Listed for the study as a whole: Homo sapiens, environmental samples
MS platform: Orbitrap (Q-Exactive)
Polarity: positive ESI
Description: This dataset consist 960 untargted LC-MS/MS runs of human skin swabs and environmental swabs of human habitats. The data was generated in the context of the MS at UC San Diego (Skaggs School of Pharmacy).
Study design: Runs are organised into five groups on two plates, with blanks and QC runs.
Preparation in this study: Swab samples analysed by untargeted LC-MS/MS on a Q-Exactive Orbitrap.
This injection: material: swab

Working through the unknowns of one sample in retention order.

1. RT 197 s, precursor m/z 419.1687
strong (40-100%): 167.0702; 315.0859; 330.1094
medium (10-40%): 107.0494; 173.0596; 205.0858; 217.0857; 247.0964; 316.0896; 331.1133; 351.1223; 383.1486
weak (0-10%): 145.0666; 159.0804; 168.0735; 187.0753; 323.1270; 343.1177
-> [M+H]+ of C22H26O8; probably syringaresinol, COc1cc(C2OCC3C(c4cc(OC)c(O)c(OC)c4)OCC23)cc(OC)c1O or a near isomer.
Possible structures for C22H26O8 [M+H]+ (probability): syringaresinol, COc1cc(C2OCC3C(c4cc(OC)c(O)c(OC)c4)OCC23)cc(OC)c1O: 33%; none of these: 67%
Peak assignments: 107.0494 C7H7O+; 159.0804 C11H11O+; 167.0702 C9H11O3+; 173.0596 C11H9O2+; 187.0753 C12H11O2+; 205.0858 C12H13O3+; 217.0857 C13H13O3+; 247.0964 C14H15O4+ (C8H12O4 lost); 315.0859 C17H15O6+ (C5H12O2 lost); 323.1270 C20H19O4+ (C2H8O4 lost); 330.1094 C18H18O6+•; 343.1177 C19H19O6+ (C3H8O2 lost); 351.1223 C21H19O5+ (CH8O3 lost); 383.1486 C22H23O6+ (2 H2O lost)

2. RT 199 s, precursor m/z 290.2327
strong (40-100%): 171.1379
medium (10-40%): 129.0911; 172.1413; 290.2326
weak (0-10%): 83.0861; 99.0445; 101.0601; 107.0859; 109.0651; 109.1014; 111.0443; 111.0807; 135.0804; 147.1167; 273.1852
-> Ion formula probably C15H32NO4+. This ion alone may not settle the call.
Peak assignments: 83.0861 C6H11+; 111.0807 C7H11O+ (C8H21NO3 lost); 129.0911 C7H13O2+ (C8H19NO2 lost); 171.1379 C10H19O2+ (C5H13NO2 lost); 290.2326 C15H32NO4+ precursor

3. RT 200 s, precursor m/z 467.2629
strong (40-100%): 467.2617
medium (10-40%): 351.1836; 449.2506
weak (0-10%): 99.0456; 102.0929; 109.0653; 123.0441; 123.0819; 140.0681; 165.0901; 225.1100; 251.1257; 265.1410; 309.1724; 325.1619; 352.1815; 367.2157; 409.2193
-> The ion is C23H40NaO8+. A better scan would help confirm this.

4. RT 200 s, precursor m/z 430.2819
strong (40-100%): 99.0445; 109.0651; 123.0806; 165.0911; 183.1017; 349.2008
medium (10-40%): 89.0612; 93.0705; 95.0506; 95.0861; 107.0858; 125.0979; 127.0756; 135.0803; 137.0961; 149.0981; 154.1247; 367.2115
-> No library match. Candidate ion formulas, none certain: C22H40NO7+ (score 0.10, explains 76%). Fragments with one fitting formula: 137.0961 C9H13O+, 127.0756 C7H11O2+, 109.0651 C7H9O+, 107.0858 C8H11+, 99.0445 C5H7O2+, 95.0861 C7H11+, 93.0705 C7H9+.

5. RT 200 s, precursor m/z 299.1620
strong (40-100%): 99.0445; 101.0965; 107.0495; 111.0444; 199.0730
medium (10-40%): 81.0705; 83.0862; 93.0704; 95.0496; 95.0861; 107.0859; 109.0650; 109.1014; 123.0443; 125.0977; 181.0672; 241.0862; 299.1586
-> Tentatively Bis(2-butoxyethyl) hydrogen phosphate, CCCCOCCOP(=O)(O)OCCOCCCC (C12H27O6P, [M+H]+).
Possible structures for C12H27O6P [M+H]+ (probability): Bis(2-butoxyethyl) hydrogen phosphate, CCCCOCCOP(=O)(O)OCCOCCCC: 58%; none of these: 42%
Peak assignments: 81.0705 C6H9+; 83.0862 C6H11+; 93.0704 C7H9+; 95.0496 C6H7O+; 95.0861 C7H11+; 99.0445 C5H7O2+; 101.0965 C6H13O+ (C6H15O5P lost); 107.0495 C7H7O+ (C5H21O5P lost); 107.0859 C8H11+ (C4H17O6P lost); 109.0650 C7H9O+ (C5H19O5P lost); 109.1014 C8H13+ (C4H15O6P lost); 111.0444 C6H7O2+ (C6H21O4P lost); 123.0443 C7H7O2+ (C5H21O4P lost); 199.0730 C6H16O5P+ (C6H12O lost)

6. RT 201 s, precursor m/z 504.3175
strong (40-100%): 215.1277
medium (10-40%): 201.1119; 216.1312; 504.3169
weak (0-10%): 81.0704; 83.0860; 89.0602; 97.1016; 99.0444; 107.0861; 109.0653; 111.0807; 123.0807; 125.0962; 135.0804; 137.0592; 189.1116; 229.1433
-> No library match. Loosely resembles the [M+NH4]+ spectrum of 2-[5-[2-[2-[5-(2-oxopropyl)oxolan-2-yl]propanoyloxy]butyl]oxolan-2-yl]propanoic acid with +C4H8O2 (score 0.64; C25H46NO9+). Candidate ion formulas, none certain: C25H46NO9+ (score 0.73, explains 92%). The first would be C25H42O9 as [M+NH4]+. Under C25H46NO9+: peaks explained: 229.1433 C12H21O4+, 215.1277 C11H19O4+, 201.1119 C10H17O4+, 97.1016 C7H13+.

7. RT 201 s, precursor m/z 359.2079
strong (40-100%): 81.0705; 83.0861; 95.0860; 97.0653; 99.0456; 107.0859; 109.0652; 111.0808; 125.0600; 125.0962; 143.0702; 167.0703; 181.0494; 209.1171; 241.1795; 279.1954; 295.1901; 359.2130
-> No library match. Candidate ion formulas, none certain: C18H31O7+ (score 0.33, explains 90%). Fragments with one fitting formula: 125.0600 C7H9O2+, 111.0808 C7H11O+, 109.0652 C7H9O+, 107.0859 C8H11+, 97.0653 C6H9O+, 95.0860 C7H11+, 83.0861 C6H11+, 81.0705 C6H9+.

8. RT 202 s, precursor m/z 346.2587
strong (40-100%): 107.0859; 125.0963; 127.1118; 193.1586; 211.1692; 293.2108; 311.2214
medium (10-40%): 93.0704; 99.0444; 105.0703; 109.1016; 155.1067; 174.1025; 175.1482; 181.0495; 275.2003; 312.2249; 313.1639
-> C18H36NO5+; most likely C18H32O5 as [M+NH4]+. No structure assigned.
Peak assignments: 93.0704 C7H9+; 99.0444 C5H7O2+; 105.0703 C8H9+; 107.0859 C8H11+; 109.1016 C8H13+; 127.1118 C8H15O+; 155.1067 C9H15O2+ (C9H21NO3 lost); 175.1482 C13H19+ (C5H17NO5 lost); 211.1692 C13H23O2+ (C5H13NO3 lost); 275.2003 C18H27O2+ (H9NO3 lost); 293.2108 C18H29O3+ (2 H2O + NH3 lost); 311.2214 C18H31O4+ (H2O + NH3 lost)

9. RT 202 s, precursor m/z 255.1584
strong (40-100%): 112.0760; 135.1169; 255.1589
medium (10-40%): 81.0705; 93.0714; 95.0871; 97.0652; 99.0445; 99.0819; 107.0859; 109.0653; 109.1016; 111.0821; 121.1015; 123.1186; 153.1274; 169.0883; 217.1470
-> The ion is C14H23O4+.

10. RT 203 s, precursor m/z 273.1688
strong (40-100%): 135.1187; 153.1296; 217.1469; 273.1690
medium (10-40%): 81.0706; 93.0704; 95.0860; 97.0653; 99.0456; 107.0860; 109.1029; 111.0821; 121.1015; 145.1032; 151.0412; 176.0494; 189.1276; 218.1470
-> Ion formula probably C14H25O5+. This ion alone may not settle the call. Much of the strong signal is not assigned to this ion.

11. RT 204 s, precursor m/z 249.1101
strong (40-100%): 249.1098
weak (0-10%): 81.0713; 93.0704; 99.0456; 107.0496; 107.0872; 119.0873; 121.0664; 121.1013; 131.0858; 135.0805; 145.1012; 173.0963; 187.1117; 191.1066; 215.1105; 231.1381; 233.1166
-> The ion is C12H18NaO4+. A better scan would help confirm this.

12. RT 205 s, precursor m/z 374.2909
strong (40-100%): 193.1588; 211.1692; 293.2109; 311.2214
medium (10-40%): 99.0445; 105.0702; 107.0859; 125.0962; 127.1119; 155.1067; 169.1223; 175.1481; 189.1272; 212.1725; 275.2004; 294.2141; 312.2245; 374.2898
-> Ion formula probably C20H40NO5+. A better scan would help confirm this.
Peak assignments: 99.0445 C5H7O2+; 105.0702 C8H9+; 107.0859 C8H11+; 127.1119 C8H15O+; 155.1067 C9H15O2+; 169.1223 C10H17O2+; 175.1481 C13H19+ (C7H21NO5 lost); 189.1272 C13H17O+ (C7H23NO4 lost); 193.1588 C13H21O+ (C7H19NO4 lost); 211.1692 C13H23O2+ (C7H17NO3 lost); 275.2004 C18H27O2+ (C2H13NO3 lost); 293.2109 C18H29O3+ (C2H11NO2 lost); 311.2214 C18H31O4+ (C2H9NO lost); 374.2898 C20H40NO5+ precursor

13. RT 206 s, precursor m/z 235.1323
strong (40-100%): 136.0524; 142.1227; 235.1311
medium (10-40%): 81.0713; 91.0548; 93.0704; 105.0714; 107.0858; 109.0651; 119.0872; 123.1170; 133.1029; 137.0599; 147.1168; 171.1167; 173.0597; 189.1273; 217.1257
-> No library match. No confident formula. Precursor loses CH2O2 to 189.1273, CH2O2 + H2O to 171.1167. Fragments with one fitting formula: 171.1167 C13H15+, 147.1168 C11H15+, 142.1227 C8H16NO+, 123.1170 C9H15+, 109.0651 C7H9O+, 107.0858 C8H11+, 93.0704 C7H9+, 91.0548 C7H7+.

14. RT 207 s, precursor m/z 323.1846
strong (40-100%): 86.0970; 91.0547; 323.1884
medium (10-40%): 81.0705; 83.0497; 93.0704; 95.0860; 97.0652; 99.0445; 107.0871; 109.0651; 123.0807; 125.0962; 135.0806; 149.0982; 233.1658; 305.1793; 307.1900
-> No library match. No confident formula. Fragments with one fitting formula: 135.0806 C9H11O+, 109.0651 C7H9O+, 99.0445 C5H7O2+, 97.0652 C6H9O+, 95.0860 C7H11+, 93.0704 C7H9+, 91.0547 C7H7+, 86.0970 C5H12N+, 83.0497 C5H7O+, 81.0705 C6H9+. Often a marker: 91.0547 (benzyl or tropylium), 86.0970 (leucine or isoleucine immonium); isomers are possible.

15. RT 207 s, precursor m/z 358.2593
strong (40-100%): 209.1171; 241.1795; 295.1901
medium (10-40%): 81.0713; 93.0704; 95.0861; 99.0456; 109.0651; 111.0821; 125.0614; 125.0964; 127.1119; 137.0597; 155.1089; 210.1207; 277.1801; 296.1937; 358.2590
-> C19H36NO5+; most likely C19H32O5 as [M+NH4]+. No structure assigned. A better scan would help confirm this.
Peak assignments: 93.0704 C7H9+; 95.0861 C7H11+; 109.0651 C7H9O+; 127.1119 C8H15O+; 137.0597 C8H9O2+; 241.1795 C14H25O3+ (C5H11NO2 lost); 277.1801 C17H25O3+ (C2H11NO2 lost); 295.1901 C17H27O4+ (C2H9NO lost); 358.2590 C19H36NO5+ precursor

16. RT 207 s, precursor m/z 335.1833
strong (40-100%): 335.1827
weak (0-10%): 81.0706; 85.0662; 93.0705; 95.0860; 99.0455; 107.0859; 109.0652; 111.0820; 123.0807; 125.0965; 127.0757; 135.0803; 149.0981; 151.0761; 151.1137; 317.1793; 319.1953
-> Ion formula probably C17H28NaO5+. A better scan would help confirm this.

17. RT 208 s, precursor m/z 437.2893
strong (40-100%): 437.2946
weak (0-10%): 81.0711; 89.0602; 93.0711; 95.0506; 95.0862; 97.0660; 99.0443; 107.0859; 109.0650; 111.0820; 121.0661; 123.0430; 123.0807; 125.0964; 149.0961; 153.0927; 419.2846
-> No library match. No confident formula. Fragments with one fitting formula: 149.0961 C10H13O+, 109.0650 C7H9O+, 107.0859 C8H11+, 99.0443 C5H7O2+, 95.0862 C7H11+, 89.0602 C4H9O2+. Often a marker: 89.0602 (polyethylene glycol unit); isomers are possible.

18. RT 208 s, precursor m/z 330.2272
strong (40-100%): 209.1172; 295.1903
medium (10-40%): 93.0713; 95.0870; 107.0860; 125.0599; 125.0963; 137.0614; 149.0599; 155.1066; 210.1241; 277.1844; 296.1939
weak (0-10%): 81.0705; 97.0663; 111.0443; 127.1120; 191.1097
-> C17H32NO5+; most likely C17H28O5 as [M+NH4]+. No structure assigned.

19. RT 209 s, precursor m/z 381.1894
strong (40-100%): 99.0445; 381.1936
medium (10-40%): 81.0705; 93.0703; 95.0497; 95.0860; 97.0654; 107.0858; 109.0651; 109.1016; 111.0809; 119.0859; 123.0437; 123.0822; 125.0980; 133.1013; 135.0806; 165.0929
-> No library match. No confident formula. Fragments with one fitting formula: 135.0806 C9H11O+, 133.1013 C10H13+, 119.0859 C9H11+, 111.0809 C7H11O+, 109.1016 C8H13+, 109.0651 C7H9O+, 107.0858 C8H11+, 99.0445 C5H7O2+, 97.0654 C6H9O+, 95.0860 C7H11+, 95.0497 C6H7O+, 93.0703 C7H9+, 81.0705 C6H9+.

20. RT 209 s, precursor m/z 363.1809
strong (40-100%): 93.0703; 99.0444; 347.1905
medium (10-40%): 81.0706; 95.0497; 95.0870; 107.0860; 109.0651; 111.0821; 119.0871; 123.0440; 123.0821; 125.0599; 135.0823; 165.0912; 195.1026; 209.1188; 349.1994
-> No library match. No confident formula. Fragments with one fitting formula: 125.0599 C7H9O2+, 109.0651 C7H9O+, 107.0860 C8H11+, 99.0444 C5H7O2+, 95.0497 C6H7O+, 93.0703 C7H9+, 81.0706 C6H9+.

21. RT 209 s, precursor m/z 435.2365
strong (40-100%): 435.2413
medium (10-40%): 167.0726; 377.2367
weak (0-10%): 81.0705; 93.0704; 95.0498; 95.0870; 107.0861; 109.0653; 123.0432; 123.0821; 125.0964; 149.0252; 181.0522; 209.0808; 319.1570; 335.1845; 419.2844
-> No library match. No confident formula. Fragments with one fitting formula: 109.0653 C7H9O+, 107.0861 C8H11+, 95.0498 C6H7O+, 93.0704 C7H9+, 81.0705 C6H9+.

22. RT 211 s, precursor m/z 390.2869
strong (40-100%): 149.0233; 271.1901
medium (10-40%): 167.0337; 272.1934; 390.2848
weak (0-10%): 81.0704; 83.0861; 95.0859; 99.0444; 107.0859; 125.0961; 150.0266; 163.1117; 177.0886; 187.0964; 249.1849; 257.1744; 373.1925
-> Ion formula probably C20H40NO6+. A better scan would help confirm this.
Peak assignments: 81.0704 C6H9+; 95.0859 C7H11+; 107.0859 C8H11+; 149.0233 C8H5O3+; 167.0337 C8H7O4+; 187.0964 C9H15O4+; 257.1744 C14H25O4+ (C6H15NO2 lost); 271.1901 C15H27O4+ (C5H13NO2 lost); 390.2848 C20H40NO6+ precursor

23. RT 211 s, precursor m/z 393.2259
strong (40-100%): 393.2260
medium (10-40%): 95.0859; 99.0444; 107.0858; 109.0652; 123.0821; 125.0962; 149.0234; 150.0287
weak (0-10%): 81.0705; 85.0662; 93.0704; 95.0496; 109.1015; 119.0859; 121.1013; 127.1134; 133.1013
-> Ion formula probably C22H33O6+. A better scan would help confirm this.
Peak assignments: 81.0705 C6H9+; 93.0704 C7H9+; 95.0496 C6H7O+; 95.0859 C7H11+; 99.0444 C5H7O2+; 107.0858 C8H11+; 109.0652 C7H9O+; 109.1015 C8H13+; 119.0859 C9H11+; 121.1013 C9H13+; 133.1013 C10H13+; 149.0234 C8H5O3+; 393.2260 C22H33O6+ precursor

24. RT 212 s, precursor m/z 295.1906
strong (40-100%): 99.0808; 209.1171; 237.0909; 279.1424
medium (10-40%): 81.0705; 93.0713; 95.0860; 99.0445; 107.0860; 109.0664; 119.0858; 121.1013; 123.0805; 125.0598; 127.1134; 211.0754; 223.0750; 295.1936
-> C17H27O4+; most likely C17H26O4 as [M+H]+. No structure assigned.
Peak assignments: 81.0705 C6H9+; 95.0860 C7H11+; 99.0445 C5H7O2+ (C12H20O2 lost); 99.0808 C6H11O+ (C11H16O3 lost); 107.0860 C8H11+ (C9H16O4 lost); 119.0858 C9H11+ (C8H16O4 lost); 121.1013 C9H13+ (C8H14O4 lost); 125.0598 C7H9O2+ (C10H18O2 lost); 209.1171 C12H17O3+ (C5H10O lost); 295.1936 C17H27O4+ precursor

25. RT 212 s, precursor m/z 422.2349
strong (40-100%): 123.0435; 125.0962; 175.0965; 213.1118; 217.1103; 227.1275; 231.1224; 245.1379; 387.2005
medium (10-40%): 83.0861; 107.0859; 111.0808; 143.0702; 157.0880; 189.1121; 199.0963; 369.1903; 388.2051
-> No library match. No confident formula. Fragments with one fitting formula: 111.0808 C7H11O+, 107.0859 C8H11+, 83.0861 C6H11+.
